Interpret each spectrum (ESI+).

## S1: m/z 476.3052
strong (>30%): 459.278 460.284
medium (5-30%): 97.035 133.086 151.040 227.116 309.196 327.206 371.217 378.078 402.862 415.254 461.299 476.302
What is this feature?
Ion formula probably C20H46NO11+. Another ion of the same compound would help confirm this. Observed at 2.7 min.

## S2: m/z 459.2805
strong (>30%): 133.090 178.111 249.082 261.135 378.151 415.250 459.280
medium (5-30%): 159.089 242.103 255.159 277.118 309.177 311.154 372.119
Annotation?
Ion formula probably C20H43O11+. This scan alone may not settle the call. Much of the strong signal is not assigned to this ion. Observed at 2.7 min.

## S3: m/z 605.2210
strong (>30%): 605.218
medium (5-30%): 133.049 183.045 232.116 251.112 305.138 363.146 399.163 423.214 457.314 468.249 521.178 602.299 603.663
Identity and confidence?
Ion formula probably C28H38NaO13+. Observed at 2.8 min.
Possible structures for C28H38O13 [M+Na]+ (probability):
Lyoniresinol 9'-glucoside, COc1cc(C2c3c(cc(OC)c(O)c3OC)CC(CO)C2COC2OC(CO)C(O)C(O)C2O)cc(OC)c1O 10%
not listed 90%

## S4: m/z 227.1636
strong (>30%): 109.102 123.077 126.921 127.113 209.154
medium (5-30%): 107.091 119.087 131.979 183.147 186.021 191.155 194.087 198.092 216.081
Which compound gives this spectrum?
Fragment formulas: 209.154 C13H21O2+, 119.087 C9H11+, 109.102 C8H13+. Ion formula probably C13H23O3+. Much of the strong signal is not assigned to this ion. Observed at 3.0 min.

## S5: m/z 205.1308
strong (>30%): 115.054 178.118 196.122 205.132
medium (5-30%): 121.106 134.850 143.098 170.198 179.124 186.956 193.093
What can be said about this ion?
Composition C10H18N2NaO+; not identified further. Another ion of the same compound would help confirm this. Much of the strong signal is not assigned to this ion. Observed at 3.4 min.

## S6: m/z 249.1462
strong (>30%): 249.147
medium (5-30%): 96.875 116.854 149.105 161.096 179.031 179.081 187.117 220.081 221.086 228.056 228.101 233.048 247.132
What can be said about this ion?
Ion formula probably C13H22NaO3+. Another ion of the same compound would help confirm this. Much of the strong signal is not assigned to this ion. Observed at 3.6 min.

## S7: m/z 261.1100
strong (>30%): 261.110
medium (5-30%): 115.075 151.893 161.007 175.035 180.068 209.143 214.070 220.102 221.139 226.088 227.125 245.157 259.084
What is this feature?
Ion formula probably C13H18NaO4+. Another ion of the same compound would help confirm this. Much of the strong signal is not assigned to this ion. Observed at 4.2 min.

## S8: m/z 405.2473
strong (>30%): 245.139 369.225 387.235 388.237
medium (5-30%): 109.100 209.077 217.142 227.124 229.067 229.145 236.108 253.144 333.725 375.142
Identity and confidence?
Ion formula probably C20H37O8+. This scan alone may not settle the call. Much of the strong signal is not assigned to this ion. Observed at 4.3 min.

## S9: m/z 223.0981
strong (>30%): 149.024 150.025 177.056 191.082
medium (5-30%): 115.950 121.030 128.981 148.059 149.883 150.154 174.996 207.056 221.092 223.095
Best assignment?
Ion formula probably C12H15O4+. Observed at 4.8 min.

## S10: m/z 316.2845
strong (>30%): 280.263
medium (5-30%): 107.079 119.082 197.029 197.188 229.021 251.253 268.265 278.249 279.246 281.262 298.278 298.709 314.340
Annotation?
Fragment formulas: 280.263 C18H34NO+, 268.265 C17H34NO+. Ion formula probably C18H38NO3+. Much of the strong signal is not assigned to this ion. Observed at 4.9 min.

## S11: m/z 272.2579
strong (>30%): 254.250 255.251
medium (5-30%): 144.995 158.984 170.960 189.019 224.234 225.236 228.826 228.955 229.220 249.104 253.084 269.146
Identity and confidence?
Ion formula probably C16H34NO2+. Much of the strong signal is not assigned to this ion. Observed at 5.0 min.

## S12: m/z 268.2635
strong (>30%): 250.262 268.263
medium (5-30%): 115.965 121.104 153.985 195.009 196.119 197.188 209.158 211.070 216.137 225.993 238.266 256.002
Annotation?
Ion formula probably C17H34NO+. Another ion of the same compound would help confirm this. Much of the strong signal is not assigned to this ion. Observed at 5.3 min.

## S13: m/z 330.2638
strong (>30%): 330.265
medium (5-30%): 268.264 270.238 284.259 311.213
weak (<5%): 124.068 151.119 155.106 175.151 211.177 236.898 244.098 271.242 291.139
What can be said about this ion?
Ion formula probably C18H36NO4+. Observed at 5.4 min.

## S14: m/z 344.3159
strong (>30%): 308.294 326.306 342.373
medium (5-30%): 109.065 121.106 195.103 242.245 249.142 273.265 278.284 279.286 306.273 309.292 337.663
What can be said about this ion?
Tentatively the lipid Cer 20:0;O2 (C20H41NO3, [M+H]+). Observed at 5.5 min.

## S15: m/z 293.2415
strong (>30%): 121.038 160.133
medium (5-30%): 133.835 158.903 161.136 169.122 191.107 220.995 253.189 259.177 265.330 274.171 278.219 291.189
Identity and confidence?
[M+H]+ of C14H32N2O4, probably Edetol, CC(O)CN(CCN(CC(C)O)CC(C)O)CC(C)O. Much of the strong signal is not assigned to this ion. Observed at 5.5 min.

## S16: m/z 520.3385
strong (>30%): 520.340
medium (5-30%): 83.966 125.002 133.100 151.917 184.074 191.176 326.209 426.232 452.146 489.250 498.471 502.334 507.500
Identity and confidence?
Ion formula probably C26H51NO7P+. Observed at 5.8 min.

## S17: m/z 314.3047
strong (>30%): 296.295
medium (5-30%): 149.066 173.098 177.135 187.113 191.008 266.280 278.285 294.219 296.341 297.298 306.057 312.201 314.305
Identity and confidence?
Assigned ions: 296.295 C19H38NO+, 278.285 C19H36N+. Likely formula C19H39NO2 ([M+H]+, ion C19H40NO2+). Observed at 5.8 min.
Possible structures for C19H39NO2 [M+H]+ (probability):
2-(methylamino)octadec-4-ene-1,3-diol, CCCCCCCCCCCCCC=CC(O)C(CO)NC 18%
not listed 82%

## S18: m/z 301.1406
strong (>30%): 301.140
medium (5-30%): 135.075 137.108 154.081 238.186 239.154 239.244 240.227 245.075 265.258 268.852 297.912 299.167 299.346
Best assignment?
Ion formula probably C16H22NaO4+. Another ion of the same compound would help confirm this. Much of the strong signal is not assigned to this ion. Observed at 6.5 min.

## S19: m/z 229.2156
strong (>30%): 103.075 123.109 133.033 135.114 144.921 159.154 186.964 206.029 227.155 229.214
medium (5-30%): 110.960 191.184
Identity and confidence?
Ion formula probably C14H29O2+. This scan alone may not settle the call. Much of the strong signal is not assigned to this ion. Observed at 7.2 min.

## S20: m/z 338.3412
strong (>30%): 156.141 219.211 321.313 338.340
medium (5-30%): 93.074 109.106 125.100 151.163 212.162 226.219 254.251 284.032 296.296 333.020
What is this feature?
Ion formula probably C22H44NO+. Much of the strong signal is not assigned to this ion. Observed at 7.3 min.

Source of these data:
Organism or sample type: Homo sapiens
Acquired on: maXis
Run details: material: skin swab; clinical group: healthy; extract: ethanol-water (1:1); method: electrospray ionization (positive), C18 reverse phase, maXis Impact
Title: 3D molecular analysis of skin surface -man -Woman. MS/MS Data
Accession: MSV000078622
